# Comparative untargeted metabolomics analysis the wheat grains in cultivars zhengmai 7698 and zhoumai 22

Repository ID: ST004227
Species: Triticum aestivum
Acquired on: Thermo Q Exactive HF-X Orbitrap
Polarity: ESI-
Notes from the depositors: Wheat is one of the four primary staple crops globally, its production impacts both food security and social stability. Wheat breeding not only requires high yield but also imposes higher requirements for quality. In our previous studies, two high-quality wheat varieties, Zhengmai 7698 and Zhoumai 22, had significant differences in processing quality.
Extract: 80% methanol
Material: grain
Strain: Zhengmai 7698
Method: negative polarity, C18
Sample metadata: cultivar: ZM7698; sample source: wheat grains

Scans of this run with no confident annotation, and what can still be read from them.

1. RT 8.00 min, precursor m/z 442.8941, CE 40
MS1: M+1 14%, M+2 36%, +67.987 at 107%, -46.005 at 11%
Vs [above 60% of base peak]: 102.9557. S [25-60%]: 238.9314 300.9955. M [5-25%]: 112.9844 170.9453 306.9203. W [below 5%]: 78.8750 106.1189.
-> Reads as inorganic or metal-containing ion.

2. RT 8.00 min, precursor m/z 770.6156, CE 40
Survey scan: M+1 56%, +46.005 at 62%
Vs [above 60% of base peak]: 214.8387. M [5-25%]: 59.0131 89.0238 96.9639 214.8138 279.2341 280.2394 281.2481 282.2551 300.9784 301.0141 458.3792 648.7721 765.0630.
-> Tentative composition C44H84NO9-. A better scan would help confirm this. Some main peaks are unassigned, so the spectrum may be mixed.

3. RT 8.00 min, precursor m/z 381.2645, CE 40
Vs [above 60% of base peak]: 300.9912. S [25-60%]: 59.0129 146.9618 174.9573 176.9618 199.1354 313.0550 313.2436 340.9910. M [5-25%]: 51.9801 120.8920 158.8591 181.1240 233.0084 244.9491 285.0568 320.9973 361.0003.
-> Tentative composition C22H37O5-. Some main peaks are unassigned, so the spectrum may be mixed. The spectrum may be mixed.

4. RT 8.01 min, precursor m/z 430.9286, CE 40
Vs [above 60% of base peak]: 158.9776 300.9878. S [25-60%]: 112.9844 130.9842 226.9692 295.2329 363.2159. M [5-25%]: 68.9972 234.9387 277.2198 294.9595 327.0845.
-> Reads as inorganic or metal-containing ion. The spectrum may be mixed.

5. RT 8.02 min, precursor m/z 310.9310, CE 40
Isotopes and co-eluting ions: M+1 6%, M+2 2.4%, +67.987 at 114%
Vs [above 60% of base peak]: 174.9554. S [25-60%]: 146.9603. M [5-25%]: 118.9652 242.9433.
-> Reads as inorganic or metal-containing ion.

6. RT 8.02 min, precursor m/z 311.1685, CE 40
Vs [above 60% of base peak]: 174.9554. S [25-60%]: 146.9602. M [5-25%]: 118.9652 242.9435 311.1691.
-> Tentative composition C17H27O3S-. This spectrum alone may not be enough to confirm it. Some main peaks are unassigned, so the spectrum may be mixed. The spectrum may be mixed.

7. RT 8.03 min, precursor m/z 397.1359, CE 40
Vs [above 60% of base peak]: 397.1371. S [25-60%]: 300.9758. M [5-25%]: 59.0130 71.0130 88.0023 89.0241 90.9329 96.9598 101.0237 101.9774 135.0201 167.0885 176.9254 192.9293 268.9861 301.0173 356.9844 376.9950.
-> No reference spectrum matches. Formula: undetermined. The spectrum may be mixed.

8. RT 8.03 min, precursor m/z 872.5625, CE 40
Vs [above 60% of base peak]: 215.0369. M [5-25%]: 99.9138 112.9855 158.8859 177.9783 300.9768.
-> Tentative composition C46H83NO12P-. Another ion of the same compound would help confirm this. The spectrum may be mixed.

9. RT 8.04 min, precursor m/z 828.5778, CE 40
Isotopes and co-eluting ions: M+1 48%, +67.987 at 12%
Vs [above 60% of base peak]: 216.2003 279.2320 [C18H31O2-] 281.2487. S [25-60%]: 300.9854. M [5-25%]: 58.0067 78.9582 [O3P-].
-> C45H83NO10P-; most likely C44H82NO8P as [M+HCOO]-. No structure assigned. Class: Glycerophospholipids. A better scan would help confirm this.

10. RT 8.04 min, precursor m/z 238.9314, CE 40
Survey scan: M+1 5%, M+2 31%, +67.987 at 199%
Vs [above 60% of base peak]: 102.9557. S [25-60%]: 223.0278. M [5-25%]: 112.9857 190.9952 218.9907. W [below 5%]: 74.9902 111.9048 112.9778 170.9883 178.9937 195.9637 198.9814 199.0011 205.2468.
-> Probably not a sample metabolite as such: salt cluster ion, C3H3O6ClNa3-.

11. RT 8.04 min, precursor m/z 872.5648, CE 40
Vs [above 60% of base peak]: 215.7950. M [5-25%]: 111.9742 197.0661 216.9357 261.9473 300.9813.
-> Tentative composition C46H83NO12P-. Another ion of the same compound would help confirm this. Some main peaks are unassigned, so the spectrum may be mixed. The spectrum may be mixed.

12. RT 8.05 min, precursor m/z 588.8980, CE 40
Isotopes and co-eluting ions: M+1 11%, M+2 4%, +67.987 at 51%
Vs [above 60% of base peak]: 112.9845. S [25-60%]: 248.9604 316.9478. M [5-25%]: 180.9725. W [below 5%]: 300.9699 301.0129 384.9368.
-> Reads as inorganic or metal-containing ion.

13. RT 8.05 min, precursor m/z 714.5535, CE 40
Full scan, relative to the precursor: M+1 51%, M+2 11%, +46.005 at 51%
Vs [above 60% of base peak]: 59.0126 [C2H3O2-]. S [25-60%]: 71.0127 [C3H3O2-] 89.0232 [C3H5O3-] 101.0243 [C4H5O3-] 113.0245 [C5H5O3-] 119.0340 [C4H7O4-] 300.9866 714.5562. M [5-25%]: 85.0289 [C4H5O2-] 179.0570 [C9H9NO3-•] 189.1442 225.2248 404.6758 534.4991 [C38H64N-] 552.5098 [C38H66NO-] 571.2965 703.9445 710.8748.
-> C40H76NO9-; most likely C40H77NO9 as [M-H]-. No structure assigned.

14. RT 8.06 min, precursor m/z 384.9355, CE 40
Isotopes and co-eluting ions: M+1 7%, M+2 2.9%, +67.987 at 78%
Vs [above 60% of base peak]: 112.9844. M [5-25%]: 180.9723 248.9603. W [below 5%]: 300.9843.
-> Probably not a sample metabolite as such: salt cluster ion, C6O6F9Na2-.

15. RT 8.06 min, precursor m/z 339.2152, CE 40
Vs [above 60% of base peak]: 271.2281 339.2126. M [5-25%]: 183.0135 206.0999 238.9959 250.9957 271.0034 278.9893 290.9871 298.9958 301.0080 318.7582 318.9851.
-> Ion formula C17H32NaO5-; adduct and structure open. Another ion of the same compound would help confirm this. The spectrum may be mixed.

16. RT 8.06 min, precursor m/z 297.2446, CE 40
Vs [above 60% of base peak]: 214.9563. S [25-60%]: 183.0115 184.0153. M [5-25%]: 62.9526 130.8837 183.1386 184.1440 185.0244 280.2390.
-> Tentative composition C18H33O3-. A better scan would help confirm this. Some main peaks are unassigned, so the spectrum may be mixed. The spectrum may be mixed.

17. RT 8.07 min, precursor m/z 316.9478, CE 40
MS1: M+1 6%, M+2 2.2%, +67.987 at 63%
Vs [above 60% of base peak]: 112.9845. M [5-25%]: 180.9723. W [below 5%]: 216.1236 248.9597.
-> Probably not a sample metabolite as such: salt cluster ion, C5HO6F6Na2-.

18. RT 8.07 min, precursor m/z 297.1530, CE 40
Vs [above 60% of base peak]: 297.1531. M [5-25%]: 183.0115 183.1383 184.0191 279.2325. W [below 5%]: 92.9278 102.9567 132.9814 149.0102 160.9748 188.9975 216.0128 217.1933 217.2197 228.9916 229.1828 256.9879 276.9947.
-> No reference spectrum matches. Candidate ion formulas, none certain: C16H25O3S- (33% of fragment height). The spectrum may be mixed.

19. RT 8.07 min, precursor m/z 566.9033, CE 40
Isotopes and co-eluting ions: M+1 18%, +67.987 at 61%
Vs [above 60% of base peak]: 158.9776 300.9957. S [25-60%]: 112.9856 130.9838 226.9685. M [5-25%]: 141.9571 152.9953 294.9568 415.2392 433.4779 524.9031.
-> Reads as inorganic or metal-containing ion. A better scan would help confirm this.

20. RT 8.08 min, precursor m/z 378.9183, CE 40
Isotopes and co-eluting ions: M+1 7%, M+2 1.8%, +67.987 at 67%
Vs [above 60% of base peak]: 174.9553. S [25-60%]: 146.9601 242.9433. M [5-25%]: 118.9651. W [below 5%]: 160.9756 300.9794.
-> Reads as inorganic or metal-containing ion.

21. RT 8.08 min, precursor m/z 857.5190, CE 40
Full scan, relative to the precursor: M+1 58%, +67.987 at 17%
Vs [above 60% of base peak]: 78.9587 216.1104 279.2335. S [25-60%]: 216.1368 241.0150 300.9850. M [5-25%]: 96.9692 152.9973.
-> Tentative composition C45H78O13P-. A better scan would help confirm this.

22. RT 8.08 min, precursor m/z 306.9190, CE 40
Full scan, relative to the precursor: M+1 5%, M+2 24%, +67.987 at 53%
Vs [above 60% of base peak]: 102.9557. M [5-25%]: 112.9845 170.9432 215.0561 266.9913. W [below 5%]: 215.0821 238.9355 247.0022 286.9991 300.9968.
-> Reads as inorganic or metal-containing ion.

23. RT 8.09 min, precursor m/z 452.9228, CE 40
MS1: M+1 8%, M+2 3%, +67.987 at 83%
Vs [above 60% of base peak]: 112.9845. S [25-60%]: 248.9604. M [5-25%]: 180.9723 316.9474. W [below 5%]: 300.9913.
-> Reads as inorganic or metal-containing ion.

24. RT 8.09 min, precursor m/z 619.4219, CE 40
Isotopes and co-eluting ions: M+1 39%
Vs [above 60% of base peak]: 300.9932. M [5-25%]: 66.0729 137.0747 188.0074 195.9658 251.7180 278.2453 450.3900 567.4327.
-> Tentative composition C36H59O8-. A better scan would help confirm this. Some main peaks are unassigned, so the spectrum may be mixed.

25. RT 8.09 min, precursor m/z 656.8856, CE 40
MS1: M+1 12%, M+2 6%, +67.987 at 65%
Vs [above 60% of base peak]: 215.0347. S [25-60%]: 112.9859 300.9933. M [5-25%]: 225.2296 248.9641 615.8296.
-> Reads as inorganic or metal-containing ion. A better scan would help confirm this.
